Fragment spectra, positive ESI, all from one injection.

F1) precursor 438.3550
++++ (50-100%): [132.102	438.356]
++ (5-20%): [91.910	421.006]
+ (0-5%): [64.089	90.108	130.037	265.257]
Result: Tentatively CCCCCCCCCCCCCCCCCC(=O)OCCN(CCO)CCO or a related isomer (C24H49NO4, [M+Na]+). tR 7.2 min.
Possible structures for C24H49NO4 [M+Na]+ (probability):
- CCCCCCCCCCCCCCCCCC(=O)OCCN(CCO)CCO: 0.57
- other: 0.43

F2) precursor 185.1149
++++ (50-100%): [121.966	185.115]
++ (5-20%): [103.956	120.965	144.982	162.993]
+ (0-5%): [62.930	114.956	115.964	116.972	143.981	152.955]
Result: Likely inorganic or metal-containing ion. tR 7.8 min.

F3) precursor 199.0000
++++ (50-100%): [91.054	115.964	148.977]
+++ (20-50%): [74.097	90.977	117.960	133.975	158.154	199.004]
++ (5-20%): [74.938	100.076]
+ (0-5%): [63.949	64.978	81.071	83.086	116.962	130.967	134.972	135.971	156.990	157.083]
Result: Likely inorganic or metal-containing ion. tR 8.0 min.

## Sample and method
Acquired on: Q Exactive
Preparation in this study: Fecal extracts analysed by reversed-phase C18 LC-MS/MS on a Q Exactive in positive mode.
Run type: standard
Study: ONR Primary - Rat - fecal
Tags: ONR, Stool, metabolomics, sleep, GNPS
